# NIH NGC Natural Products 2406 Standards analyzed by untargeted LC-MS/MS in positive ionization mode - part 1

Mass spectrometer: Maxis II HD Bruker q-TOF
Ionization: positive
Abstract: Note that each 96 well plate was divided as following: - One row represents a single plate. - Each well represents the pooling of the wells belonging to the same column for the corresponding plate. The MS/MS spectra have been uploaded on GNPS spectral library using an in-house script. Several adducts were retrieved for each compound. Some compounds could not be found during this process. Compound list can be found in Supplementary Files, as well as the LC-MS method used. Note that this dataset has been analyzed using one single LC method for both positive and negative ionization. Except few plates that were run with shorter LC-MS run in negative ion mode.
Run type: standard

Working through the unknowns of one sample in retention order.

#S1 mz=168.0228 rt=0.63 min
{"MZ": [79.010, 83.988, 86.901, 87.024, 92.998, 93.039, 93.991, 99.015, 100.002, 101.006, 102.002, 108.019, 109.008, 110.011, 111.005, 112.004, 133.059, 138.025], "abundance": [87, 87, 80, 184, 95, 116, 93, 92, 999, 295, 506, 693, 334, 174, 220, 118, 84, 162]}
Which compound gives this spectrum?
Reads as magnesium adduct ion (MgC5H8N2OS+).

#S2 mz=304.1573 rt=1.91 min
{"MZ": [132.075, 148.041, 159.071, 174.091, 190.082, 201.087, 202.049, 202.086, 203.056, 216.063, 217.074, 232.096, 233.099, 234.080, 246.110, 256.095, 257.094, 286.145], "abundance": [88, 93, 145, 258, 74, 102, 323, 336, 83, 110, 564, 999, 181, 87, 89, 250, 91, 641], "ann": ["", "C8H6NO2+", "", "C11H12NO+", "", "", "C11H8NO3+", "C12H12NO2+", "", "", "", "C13H14NO3+ loss of C4H8O", "", "", "C14H16NO3+ loss of C3H6O", "C15H14NO3+ loss of C2H8O", "", "C17H20NO3+ loss of H2O"]}
Identity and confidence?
Tentative composition C17H22NO4+.

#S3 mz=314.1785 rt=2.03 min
{"MZ": [107.050, 115.055, 121.065, 137.060, 143.049, 145.065, 175.076, 177.080, 191.086, 192.102, 194.072, 209.093, 237.090, 238.102, 239.070, 269.116, 271.134, 314.175], "abundance": [455, 80, 31, 44, 95, 40, 47, 29, 29, 69, 35, 63, 63, 36, 29, 232, 74, 999], "ann": ["C7H7O+", "C9H7+", "C8H9O+", "C8H9O2+", "C10H7O+", "C10H9O+", "C11H11O2+", "", "", "C11H14NO2+", "", "", "C16H13O2+ loss of C3H11NO", "", "", "C17H17O3+ loss of C2H7N", "C17H19O3+ loss of C2H5N", "C19H24NO3+ precursor"]}
Which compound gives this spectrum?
[M]+ of C19H24NO3; a weak lead is Lotusine, COc1cc2c(cc1O)CC[N+](C)(C)C2Cc1ccc(O)cc1 or something close to it. Likely class: Isoquinolines and derivatives.
Structure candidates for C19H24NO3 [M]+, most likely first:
- 0.06 Lotusine, COc1cc2c(cc1O)CC[N+](C)(C)C2Cc1ccc(O)cc1
- 0.04 Oblongine, COc1ccc2c(c1O)C(Cc1ccc(O)cc1)[N+](C)(C)CC2
- 0.90 something else

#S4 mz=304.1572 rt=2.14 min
{"MZ": [159.070, 174.092, 201.080, 202.051, 202.085, 203.090, 204.063, 217.073, 218.077, 228.102, 232.097, 254.117, 256.097, 257.099, 271.115, 286.142, 287.149, 304.154], "abundance": [104, 225, 97, 362, 391, 93, 72, 409, 99, 102, 900, 166, 698, 123, 88, 999, 103, 837], "ann": ["", "C11H12NO+", "", "C11H8NO3+", "C12H12NO2+", "", "", "", "", "C14H14NO2+ loss of C3H8O2", "C13H14NO3+ loss of C4H8O", "C16H16NO2+ loss of CH6O2", "C15H14NO3+ loss of C2H8O", "", "", "C17H20NO3+ loss of H2O", "", "C17H22NO4+ precursor"]}
Annotation?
C17H22NO4+; most likely C17H21NO4 as [M+H]+. No structure assigned.
Structure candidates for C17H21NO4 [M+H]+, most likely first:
- 0.16 orixalone A, COc1c(CC(=O)C(C)C)c(=O)n(C)c2c(OC)cccc12
- 0.06 COc1c(CC2OC2(C)C)c(=O)n(C)c2c(OC)cccc12 (in silico)
- 0.05 COc1nc2c(OC)cccc2c(OC)c1CC1OC1(C)C
- 0.73 something else

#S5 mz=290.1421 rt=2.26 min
{"MZ": [136.074, 164.071, 165.070, 187.071, 190.081, 201.082, 206.082, 218.082, 219.085, 230.086, 232.096, 254.120, 272.129, 290.138], "abundance": [514, 107, 43, 45, 55, 42, 181, 999, 91, 43, 45, 74, 418, 259], "ann": ["C8H10NO+", "C9H10NO2+", "C13H9+", "", "", "", "C11H12NO3+ loss of C5H8O", "C12H12NO3+ loss of C4H8O", "", "", "C13H14NO3+ loss of C3H6O", "C16H16NO2+ loss of 2 H2O", "C16H18NO3+ loss of H2O", "C16H20NO4+ precursor"]}
Best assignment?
C16H20NO4+; most likely C16H19NO4 as [M+H]+. No structure assigned. Likely class: Quinolines and derivatives.
Structure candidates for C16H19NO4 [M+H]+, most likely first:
- 0.15 COc1cccc2c(=O)c3c(n(C)c12)OC(C)(C)C(O)C3
- 0.14 Balfourodine, COc1cccc2c(=O)c3c(n(C)c12)OC(C(C)(C)O)C3
- 0.07 COc1ccc2c(c1)c(=O)c1c(n2C)OC(C)(C)C(O)C1
- 0.07 COc1ccc2c(c1)c1c(c(=O)n2C)CC(C(C)(C)O)O1
- 0.06 COc1ccc2c(c1)c1c(c(=O)n2C)CC(O)C(C)(C)O1
- 0.51 something else

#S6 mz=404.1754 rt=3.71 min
{"MZ": [93.072, 109.068, 147.042, 159.049, 171.083, 175.040, 183.089, 199.077, 215.071, 216.073, 217.085, 227.072, 228.090, 236.137, 245.081, 285.180, 287.090, 306.289], "abundance": [138, 115, 211, 126, 126, 466, 110, 183, 308, 97, 328, 949, 113, 122, 999, 101, 601, 160], "ann": ["", "", "C9H7O2+", "", "", "C10H7O3+", "", "C13H11O2+", "C13H11O3+", "", "C13H13O3+", "C14H11O3+", "", "", "C14H13O4+", "", "C16H15O5+", ""]}
What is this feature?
Tentatively CC=C(C)C(=O)OC1c2c(ccc3ccc(=O)oc23)OC(C)(C)C1OC(C)=O (C21H22O7, [M+NH4]+). Likely class: Coumarins and derivatives.
Structure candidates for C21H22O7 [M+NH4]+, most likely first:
- 0.58 CC=C(C)C(=O)OC1c2c(ccc3ccc(=O)oc23)OC(C)(C)C1OC(C)=O
- 0.07 Isosamidin, CC(=O)OC1C(OC(=O)C=C(C)C)c2c(ccc3ccc(=O)oc23)OC1(C)C
- 0.05 CC=C(C)C(=O)OC1c2cc3ccc(=O)oc3cc2OC(C)(C)C1OC(C)=O
- 0.30 something else

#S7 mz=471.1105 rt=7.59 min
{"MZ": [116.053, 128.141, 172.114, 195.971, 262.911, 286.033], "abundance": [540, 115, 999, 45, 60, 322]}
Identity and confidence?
Reads as aluminium adduct ion (AlC17H25O12Na+).

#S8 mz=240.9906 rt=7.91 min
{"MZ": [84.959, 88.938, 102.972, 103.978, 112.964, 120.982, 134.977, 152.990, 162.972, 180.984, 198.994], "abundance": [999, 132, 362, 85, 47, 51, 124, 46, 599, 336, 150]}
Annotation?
Reads as inorganic or metal-containing ion.

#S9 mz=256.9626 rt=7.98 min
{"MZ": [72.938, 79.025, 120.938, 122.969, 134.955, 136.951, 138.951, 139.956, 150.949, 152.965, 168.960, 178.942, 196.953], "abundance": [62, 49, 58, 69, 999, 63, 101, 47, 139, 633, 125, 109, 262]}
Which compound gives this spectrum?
Reads as inorganic or metal-containing ion.

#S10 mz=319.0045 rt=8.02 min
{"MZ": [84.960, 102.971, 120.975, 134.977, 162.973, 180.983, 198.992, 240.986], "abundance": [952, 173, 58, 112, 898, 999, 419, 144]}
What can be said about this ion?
Reads as inorganic or metal-containing ion.

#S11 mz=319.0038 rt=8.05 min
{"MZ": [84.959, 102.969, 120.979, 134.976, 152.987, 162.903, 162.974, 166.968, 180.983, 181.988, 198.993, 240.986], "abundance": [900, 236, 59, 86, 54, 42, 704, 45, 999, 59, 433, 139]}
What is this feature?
Reads as inorganic or metal-containing ion.
